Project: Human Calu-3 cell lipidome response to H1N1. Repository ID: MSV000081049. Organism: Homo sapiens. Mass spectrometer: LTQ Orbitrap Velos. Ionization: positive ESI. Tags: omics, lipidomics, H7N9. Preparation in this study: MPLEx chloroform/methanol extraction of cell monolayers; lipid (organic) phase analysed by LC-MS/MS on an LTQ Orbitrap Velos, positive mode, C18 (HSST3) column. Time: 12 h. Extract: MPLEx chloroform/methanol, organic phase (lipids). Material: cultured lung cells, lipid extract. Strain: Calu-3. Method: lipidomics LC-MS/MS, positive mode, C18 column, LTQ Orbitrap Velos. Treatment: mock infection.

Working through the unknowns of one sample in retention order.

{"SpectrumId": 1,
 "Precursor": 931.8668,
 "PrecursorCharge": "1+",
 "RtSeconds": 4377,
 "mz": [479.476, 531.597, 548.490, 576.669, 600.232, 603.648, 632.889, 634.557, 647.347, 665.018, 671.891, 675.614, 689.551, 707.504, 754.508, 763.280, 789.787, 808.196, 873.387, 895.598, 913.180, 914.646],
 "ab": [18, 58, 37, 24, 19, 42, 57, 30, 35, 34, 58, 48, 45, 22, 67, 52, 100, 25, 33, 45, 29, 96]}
Best ion formula, uncertain: C60H115O6+. Another ion of the same compound would help confirm this.

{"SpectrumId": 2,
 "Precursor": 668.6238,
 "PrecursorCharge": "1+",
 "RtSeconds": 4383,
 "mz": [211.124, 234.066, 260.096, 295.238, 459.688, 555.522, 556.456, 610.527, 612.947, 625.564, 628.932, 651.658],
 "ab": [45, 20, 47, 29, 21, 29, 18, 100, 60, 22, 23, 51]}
Likely inorganic or metal-containing ion. Estimated probability 0.65.

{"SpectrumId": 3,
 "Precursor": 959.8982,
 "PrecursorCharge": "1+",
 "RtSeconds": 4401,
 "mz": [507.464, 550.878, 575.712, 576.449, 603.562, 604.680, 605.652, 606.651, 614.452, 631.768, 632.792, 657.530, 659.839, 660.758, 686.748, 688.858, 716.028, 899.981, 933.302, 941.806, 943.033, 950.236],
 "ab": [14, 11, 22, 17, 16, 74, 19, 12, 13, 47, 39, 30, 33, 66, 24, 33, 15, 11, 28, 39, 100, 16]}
Best ion formula, uncertain: C62H119O6+. Another ion of the same compound would help confirm this. Some main peaks are unassigned, so the spectrum may be mixed.

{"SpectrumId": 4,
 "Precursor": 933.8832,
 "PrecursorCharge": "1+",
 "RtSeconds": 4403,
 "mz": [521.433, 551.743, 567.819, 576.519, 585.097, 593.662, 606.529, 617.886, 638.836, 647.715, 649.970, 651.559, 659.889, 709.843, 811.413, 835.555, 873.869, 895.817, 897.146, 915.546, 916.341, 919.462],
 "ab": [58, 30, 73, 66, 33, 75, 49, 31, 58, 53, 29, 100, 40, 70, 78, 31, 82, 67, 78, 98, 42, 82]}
Best ion formula, uncertain: C60H117O6+.

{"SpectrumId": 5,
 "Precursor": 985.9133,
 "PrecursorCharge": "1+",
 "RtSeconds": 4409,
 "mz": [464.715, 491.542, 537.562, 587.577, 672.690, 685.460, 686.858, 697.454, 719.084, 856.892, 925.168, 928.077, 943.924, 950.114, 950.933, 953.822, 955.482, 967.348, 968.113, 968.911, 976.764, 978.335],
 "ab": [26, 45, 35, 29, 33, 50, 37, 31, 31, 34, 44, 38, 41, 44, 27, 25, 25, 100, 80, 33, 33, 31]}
Best ion formula, uncertain: C64H121O6+. Another ion of the same compound would help confirm this.

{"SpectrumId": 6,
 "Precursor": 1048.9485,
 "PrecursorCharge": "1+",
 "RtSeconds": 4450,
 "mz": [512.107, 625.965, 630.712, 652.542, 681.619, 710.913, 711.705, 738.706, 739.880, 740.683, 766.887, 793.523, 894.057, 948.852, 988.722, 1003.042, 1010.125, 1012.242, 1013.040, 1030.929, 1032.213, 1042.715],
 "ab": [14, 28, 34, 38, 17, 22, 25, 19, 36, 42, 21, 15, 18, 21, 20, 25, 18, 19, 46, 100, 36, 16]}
Best ion formula, uncertain: C65H126NO8+.

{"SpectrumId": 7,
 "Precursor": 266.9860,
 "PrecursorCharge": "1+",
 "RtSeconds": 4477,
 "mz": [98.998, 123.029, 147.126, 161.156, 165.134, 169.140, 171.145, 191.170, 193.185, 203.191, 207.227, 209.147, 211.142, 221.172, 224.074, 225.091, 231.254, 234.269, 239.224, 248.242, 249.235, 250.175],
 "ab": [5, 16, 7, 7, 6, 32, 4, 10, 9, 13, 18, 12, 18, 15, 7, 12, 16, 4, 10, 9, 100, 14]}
Likely inorganic or metal-containing ion. A better scan would help confirm this. Estimated probability 0.78.

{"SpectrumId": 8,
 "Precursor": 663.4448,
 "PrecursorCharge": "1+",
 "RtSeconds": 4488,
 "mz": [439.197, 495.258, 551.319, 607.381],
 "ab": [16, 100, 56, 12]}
Neutral losses: C4H8 to 607.381. Candidate ion formulas, none certain: C38H63O9+ (score 0.16, explains 96%). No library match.

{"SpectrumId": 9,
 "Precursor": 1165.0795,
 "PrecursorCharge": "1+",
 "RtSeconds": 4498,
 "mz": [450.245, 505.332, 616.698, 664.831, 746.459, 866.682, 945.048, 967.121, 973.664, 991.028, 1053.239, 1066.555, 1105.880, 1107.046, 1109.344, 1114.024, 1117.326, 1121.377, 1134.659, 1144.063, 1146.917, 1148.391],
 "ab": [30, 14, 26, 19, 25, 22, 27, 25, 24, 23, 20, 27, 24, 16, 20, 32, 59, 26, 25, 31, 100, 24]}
Best ion formula, uncertain: C76H142NO6+. A better scan would help confirm this.

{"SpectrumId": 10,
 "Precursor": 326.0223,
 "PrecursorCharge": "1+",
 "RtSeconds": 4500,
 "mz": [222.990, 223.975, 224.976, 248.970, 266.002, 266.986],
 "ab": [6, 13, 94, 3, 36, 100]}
Likely inorganic or metal-containing ion. Estimated probability 0.80.

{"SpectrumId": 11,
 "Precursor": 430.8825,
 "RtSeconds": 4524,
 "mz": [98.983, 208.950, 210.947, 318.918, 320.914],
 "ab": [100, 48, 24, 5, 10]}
Likely inorganic or metal-containing ion. Estimated probability 0.80.

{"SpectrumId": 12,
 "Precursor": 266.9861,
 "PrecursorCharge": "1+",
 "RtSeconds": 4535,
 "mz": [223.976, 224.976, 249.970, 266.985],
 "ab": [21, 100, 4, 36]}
Likely inorganic or metal-containing ion. Estimated probability 0.80.

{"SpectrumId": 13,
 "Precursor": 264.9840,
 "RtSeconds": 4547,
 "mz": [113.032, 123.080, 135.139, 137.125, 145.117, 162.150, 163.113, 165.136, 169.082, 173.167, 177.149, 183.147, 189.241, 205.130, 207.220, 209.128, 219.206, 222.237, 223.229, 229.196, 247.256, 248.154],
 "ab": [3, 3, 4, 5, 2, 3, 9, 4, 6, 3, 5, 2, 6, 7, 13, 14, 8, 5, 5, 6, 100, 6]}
Likely inorganic or metal-containing ion. A better scan would help confirm this. Estimated probability 0.78.

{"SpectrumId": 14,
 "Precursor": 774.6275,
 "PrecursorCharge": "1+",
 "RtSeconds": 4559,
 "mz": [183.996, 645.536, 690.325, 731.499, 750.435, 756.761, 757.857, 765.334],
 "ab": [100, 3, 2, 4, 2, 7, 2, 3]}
Best ion formula, uncertain: C44H87NO7P+. The selected precursor is its M+2 isotope peak.

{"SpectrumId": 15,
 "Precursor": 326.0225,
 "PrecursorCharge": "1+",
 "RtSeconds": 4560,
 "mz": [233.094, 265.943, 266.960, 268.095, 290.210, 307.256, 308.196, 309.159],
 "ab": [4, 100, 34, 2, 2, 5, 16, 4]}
Likely inorganic or metal-containing ion. A better scan would help confirm this. Estimated probability 0.78.

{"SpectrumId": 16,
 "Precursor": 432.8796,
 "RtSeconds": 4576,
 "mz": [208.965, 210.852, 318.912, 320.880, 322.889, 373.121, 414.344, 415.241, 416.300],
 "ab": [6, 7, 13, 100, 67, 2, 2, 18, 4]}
Likely inorganic or metal-containing ion. Estimated probability 0.80.

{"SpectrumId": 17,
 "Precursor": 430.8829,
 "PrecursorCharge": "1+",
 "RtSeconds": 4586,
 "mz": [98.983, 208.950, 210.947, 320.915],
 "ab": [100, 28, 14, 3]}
Likely inorganic or metal-containing ion. Estimated probability 0.80.

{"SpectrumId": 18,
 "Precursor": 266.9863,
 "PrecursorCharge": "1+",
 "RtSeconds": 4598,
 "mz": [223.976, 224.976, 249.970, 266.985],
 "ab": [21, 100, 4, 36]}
Likely inorganic or metal-containing ion. Estimated probability 0.80.

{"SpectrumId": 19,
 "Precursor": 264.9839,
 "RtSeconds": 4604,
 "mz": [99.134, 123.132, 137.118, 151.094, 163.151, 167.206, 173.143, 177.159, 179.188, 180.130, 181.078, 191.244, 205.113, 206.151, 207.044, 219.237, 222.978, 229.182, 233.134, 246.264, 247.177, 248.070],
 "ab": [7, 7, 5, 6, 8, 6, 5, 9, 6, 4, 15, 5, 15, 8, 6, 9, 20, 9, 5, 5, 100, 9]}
Likely inorganic or metal-containing ion. A better scan would help confirm this. Estimated probability 0.78.

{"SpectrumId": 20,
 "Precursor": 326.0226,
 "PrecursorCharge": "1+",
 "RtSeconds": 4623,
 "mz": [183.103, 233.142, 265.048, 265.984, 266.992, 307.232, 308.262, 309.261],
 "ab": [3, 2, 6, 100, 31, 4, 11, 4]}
Likely inorganic or metal-containing ion. A better scan would help confirm this. Estimated probability 0.78.

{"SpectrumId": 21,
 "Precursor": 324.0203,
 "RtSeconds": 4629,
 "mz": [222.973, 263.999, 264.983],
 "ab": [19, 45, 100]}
Neutral losses: C2H4O2 to 263.999. Candidate ion formulas, none certain: C9H10NO12+ (score 0.64, explains 100%); C10H14NO7S2+ (score 0.22, explains 100%). Top candidate: [M+H]+ of C9H9NO12. Under C9H10NO12+: assigned ions: 264.983 C7H5O11+, 263.999 C7H6NO10+, 222.973 C5H3O10+. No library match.

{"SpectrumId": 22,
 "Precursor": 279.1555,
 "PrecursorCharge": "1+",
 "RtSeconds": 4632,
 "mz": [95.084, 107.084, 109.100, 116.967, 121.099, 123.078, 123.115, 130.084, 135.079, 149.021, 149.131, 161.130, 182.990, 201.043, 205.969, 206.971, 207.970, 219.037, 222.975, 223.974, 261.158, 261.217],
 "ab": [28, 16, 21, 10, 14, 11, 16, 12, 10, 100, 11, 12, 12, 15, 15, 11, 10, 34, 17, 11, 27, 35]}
Best ion formula, uncertain: C14H24NaO4+. A better scan would help confirm this.
